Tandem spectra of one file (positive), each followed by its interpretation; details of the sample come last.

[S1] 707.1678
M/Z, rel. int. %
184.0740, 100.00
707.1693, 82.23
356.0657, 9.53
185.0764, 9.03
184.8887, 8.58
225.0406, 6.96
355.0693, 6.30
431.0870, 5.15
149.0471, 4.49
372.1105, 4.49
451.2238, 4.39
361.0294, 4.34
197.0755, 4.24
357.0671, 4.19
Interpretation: Likely siloxane background ion. A better scan would help confirm this. (p = 0.93). Observed at 607 s.

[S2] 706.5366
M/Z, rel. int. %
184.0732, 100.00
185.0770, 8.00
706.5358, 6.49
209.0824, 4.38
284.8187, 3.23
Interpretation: Probably PC 30:0, C38H76NO8P, as [M+H]+. (p = 0.81). Observed at 603 s.

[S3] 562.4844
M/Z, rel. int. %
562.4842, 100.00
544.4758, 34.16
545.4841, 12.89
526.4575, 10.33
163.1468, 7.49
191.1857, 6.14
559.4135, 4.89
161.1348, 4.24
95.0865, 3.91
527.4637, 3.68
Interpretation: Ion formula C35H64NO4+; adduct and structure open. A better scan would help confirm this. Observed at 523 s.

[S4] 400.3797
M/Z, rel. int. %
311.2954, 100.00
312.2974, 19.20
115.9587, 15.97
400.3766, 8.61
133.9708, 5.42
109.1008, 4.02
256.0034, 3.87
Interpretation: Ion formula probably C24H50NO3+. (p = 0.86). Observed at 506 s.
Ranked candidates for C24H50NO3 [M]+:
  2-hydroxyethyl-dimethyl-(2-octadecanoyloxyethyl)azanium, CCCCCCCCCCCCCCCCCC(=O)OCC[N+](C)(C)CCO (0.45)
  not listed (0.55)

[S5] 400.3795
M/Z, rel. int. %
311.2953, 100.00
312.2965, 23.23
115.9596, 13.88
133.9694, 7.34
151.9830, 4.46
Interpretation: Ion formula probably C24H50NO3+. (p = 0.90). Observed at 508 s.
Ranked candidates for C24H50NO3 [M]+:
  2-hydroxyethyl-dimethyl-(2-octadecanoyloxyethyl)azanium, CCCCCCCCCCCCCCCCCC(=O)OCC[N+](C)(C)CCO (0.42)
  not listed (0.58)

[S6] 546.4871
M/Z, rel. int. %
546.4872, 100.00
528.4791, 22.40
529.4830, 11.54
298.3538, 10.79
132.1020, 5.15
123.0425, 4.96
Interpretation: Peaks explained: 528.4791 C35H62NO2+, 132.1020 C6H14NO2+. Ion formula probably C35H64NO3+. (p = 0.83). Observed at 572 s.

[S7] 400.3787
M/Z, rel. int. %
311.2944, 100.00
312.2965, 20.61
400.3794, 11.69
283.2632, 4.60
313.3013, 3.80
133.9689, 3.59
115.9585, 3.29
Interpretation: Ion formula probably C24H50NO3+. (p = 0.86). Observed at 502 s.
Ranked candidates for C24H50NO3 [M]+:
  2-hydroxyethyl-dimethyl-(2-octadecanoyloxyethyl)azanium, CCCCCCCCCCCCCCCCCC(=O)OCC[N+](C)(C)CCO (0.45)
  not listed (0.55)

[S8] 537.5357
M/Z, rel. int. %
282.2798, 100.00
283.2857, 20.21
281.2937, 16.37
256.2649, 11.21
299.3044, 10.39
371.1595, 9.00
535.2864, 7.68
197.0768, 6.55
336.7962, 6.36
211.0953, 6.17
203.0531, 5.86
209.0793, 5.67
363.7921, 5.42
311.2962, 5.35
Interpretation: [M+H]+ of C34H68N2O2; a weak lead is N-[2-(hexadecanoylamino)ethyl]hexadecanamide, CCCCCCCCCCCCCCCC(=O)NCCNC(=O)CCCCCCCCCCCCCCC or something close to it. Class: Fatty Acyls. (p = 0.69). Observed at 632 s.
Ranked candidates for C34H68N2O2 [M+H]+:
  N-[2-(hexadecanoylamino)ethyl]hexadecanamide, CCCCCCCCCCCCCCCC(=O)NCCNC(=O)CCCCCCCCCCCCCCC (0.69)
  not listed (0.31)

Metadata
Mass spectrometer: maXis
Sample: a blank or control run
Material: food
Method: C18 RP-UPLC, Bruker maXis Impact QTOF
Extract: ethanol
Dataset: ONR - Human Diet - QTOF
